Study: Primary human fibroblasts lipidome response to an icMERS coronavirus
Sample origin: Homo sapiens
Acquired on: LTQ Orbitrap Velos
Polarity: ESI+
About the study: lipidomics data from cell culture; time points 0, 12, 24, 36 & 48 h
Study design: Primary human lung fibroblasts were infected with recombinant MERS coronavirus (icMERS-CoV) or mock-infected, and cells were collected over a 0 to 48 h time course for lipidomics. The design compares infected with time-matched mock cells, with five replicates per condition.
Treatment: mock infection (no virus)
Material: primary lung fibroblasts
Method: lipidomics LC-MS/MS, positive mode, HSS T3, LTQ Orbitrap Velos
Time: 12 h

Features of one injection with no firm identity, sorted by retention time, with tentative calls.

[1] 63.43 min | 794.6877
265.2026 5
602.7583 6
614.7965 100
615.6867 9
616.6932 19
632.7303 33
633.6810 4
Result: Ion formula C48H92NO7+; adduct and structure open. A better scan would help confirm this. Some main peaks are unassigned, so the spectrum may be mixed.

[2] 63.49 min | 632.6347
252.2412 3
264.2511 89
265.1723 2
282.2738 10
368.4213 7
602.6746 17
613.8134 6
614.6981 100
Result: Ion formula C42H82NO2+; adduct and structure open. A better scan would help confirm this. Some main peaks are unassigned, so the spectrum may be mixed.

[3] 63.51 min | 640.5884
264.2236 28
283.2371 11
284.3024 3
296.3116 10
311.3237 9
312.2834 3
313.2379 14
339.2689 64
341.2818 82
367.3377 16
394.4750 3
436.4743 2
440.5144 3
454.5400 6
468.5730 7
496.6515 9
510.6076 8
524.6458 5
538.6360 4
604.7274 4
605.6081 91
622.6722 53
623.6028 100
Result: Best ion formula, uncertain: C39H78NO5+. Some main peaks are unassigned, so the spectrum may be mixed.

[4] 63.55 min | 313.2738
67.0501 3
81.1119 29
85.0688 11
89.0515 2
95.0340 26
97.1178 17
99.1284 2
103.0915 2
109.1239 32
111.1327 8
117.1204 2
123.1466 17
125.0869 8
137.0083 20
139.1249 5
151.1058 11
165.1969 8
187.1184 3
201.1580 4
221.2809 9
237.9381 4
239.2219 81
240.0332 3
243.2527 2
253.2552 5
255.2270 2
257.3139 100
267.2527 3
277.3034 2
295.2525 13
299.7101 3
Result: Best ion formula, uncertain: C19H37O3+. A better scan would help confirm this. Some main peaks are unassigned, so the spectrum may be mixed.

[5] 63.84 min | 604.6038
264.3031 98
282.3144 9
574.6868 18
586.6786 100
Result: Best ion formula, uncertain: C40H78NO2+. A better scan would help confirm this. Some main peaks are unassigned, so the spectrum may be mixed.

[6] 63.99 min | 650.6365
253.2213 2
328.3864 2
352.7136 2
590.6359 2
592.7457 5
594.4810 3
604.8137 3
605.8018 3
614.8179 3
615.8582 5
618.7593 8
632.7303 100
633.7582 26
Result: Best ion formula, uncertain: C42H82NO3+. What was isolated is the M+2 isotope of that ion.

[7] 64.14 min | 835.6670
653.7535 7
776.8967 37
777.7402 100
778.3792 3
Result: Ion formula C47H93N2NaO6P+; adduct and structure open. A better scan would help confirm this. Some main peaks are unassigned, so the spectrum may be mixed.

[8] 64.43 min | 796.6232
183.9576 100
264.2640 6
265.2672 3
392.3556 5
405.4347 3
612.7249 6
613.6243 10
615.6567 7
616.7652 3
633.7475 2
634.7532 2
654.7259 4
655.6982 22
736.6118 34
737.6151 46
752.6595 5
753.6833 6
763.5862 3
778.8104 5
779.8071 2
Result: Best ion formula, uncertain: C46H87NO7P+. Some main peaks are unassigned, so the spectrum may be mixed.

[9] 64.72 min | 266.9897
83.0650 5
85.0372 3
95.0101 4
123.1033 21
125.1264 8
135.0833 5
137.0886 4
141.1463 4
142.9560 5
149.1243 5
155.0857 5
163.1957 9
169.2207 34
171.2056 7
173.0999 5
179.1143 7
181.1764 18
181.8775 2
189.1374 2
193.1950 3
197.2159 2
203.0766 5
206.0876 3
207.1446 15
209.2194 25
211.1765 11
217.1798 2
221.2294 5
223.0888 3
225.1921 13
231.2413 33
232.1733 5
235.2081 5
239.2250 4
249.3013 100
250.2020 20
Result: Reads as inorganic or metal-containing ion. A better scan would help confirm this.

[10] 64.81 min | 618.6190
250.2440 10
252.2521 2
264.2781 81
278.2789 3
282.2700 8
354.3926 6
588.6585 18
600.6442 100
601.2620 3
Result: Ion formula C41H80NO2+; adduct and structure open. A better scan would help confirm this. Some main peaks are unassigned, so the spectrum may be mixed.

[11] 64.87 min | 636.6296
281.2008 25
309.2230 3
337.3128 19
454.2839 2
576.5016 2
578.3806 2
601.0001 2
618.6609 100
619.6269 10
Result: Best ion formula, uncertain: C41H82NO3+. A better scan would help confirm this. Some main peaks are unassigned, so the spectrum may be mixed.

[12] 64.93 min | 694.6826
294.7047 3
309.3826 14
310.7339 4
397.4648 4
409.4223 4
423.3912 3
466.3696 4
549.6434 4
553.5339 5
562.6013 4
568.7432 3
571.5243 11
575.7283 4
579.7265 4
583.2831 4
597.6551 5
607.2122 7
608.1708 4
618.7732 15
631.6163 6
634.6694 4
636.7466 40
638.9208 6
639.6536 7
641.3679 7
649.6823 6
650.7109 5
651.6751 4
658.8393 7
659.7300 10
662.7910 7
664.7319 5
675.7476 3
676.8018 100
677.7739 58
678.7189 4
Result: Reads as inorganic or metal-containing ion.

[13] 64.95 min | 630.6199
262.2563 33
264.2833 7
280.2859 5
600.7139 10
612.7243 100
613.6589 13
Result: Best ion formula, uncertain: C42H80NO2+. A better scan would help confirm this. Some main peaks are unassigned, so the spectrum may be mixed.

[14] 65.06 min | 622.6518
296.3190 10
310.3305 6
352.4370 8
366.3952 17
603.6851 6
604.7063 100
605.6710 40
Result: Best ion formula, uncertain: C41H84NO2+. A better scan would help confirm this.

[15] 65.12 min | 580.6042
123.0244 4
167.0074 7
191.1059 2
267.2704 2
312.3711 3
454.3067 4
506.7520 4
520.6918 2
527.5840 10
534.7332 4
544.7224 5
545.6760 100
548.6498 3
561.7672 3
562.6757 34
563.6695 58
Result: Best ion formula, uncertain: C38H78NO2+. A better scan would help confirm this. Some main peaks are unassigned, so the spectrum may be mixed.

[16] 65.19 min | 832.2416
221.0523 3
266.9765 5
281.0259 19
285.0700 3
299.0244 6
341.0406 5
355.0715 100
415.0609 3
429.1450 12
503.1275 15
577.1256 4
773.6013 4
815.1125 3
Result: Reads as siloxane background ion. A better scan would help confirm this.
